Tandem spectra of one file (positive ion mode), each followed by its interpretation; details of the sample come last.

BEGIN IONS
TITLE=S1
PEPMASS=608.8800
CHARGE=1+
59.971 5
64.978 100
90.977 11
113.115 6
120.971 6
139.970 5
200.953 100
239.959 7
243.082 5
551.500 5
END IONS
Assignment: Likely inorganic or metal-containing ion. Estimated probability 0.80. Retention 487 s.

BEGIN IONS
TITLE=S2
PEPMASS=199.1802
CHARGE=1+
74.097 86 C4H12N+
90.977 100
91.054 60 C7H7+
100.076 23 C5H10NO+
115.964 7
116.961 5
117.960 63
135.970 23
158.155 29 C9H20NO+
199.181 25 C11H23N2O+ (precursor)
END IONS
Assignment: Tentative composition C11H23N2O+. Class: Organic carbonic acids and derivatives. Estimated probability 0.61. Retention 487 s.
Chance of each structure for C11H22N2O [M+H]+: 49% 3-cyclohexyl-1,1-diethylurea, CCN(CC)C(=O)NC1CCCCC1 | 51% other

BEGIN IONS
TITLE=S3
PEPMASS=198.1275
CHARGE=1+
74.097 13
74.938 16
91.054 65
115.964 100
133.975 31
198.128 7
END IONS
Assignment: Composition C14H16N+; not identified further. Some main peaks are unassigned, so the spectrum may be mixed. Retention 487 s.

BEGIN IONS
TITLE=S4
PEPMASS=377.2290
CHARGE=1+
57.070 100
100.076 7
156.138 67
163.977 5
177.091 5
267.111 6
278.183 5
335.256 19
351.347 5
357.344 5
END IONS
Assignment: Fragments with one fitting formula: 156.138 C9H18NO+, 100.076 C5H10NO+, 57.070 C4H9+. Tentative formulas, best first: C17H33N2O7+, score 0.09. Retention 489 s.

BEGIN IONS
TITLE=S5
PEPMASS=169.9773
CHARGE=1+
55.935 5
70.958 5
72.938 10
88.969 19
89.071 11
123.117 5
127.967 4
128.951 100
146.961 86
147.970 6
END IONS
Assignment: Likely inorganic or metal-containing ion. Estimated probability 0.80. Retention 490 s.

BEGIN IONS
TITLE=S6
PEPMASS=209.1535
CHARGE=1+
67.055 15 C5H7+
81.070 48 C6H9+
95.086 45 C7H11+
107.086 19 C8H11+
117.960 100
131.086 18 C10H11+
135.970 28
173.133 33 C13H17+
191.144 18 C13H19O+
209.154 27 C13H21O2+ (precursor)
END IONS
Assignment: Composition C13H21O2+; not identified further. Estimated probability 1.00. Retention 491 s.

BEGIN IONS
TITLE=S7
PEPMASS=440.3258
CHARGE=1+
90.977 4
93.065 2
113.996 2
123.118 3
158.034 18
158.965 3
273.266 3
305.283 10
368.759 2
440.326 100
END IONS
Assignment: Fragments with one fitting formula: 123.118 C9H15+. Retention 493 s.

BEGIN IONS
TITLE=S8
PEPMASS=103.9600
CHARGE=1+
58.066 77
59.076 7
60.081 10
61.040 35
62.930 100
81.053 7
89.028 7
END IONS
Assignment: Likely inorganic or metal-containing ion. This scan alone may not settle the call. Estimated probability 0.78. Retention 493 s.

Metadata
Sample origin: Rattus norvegicus
MS platform: Q Exactive
Preparation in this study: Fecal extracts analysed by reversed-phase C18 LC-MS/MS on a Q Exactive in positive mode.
Sample: setting: normal light-dark cycle; treatment: control diet; material: feces
Study: ONR Primary - Rat - fecal
Tags: ONR, Stool, metabolomics, sleep, GNPS
Repository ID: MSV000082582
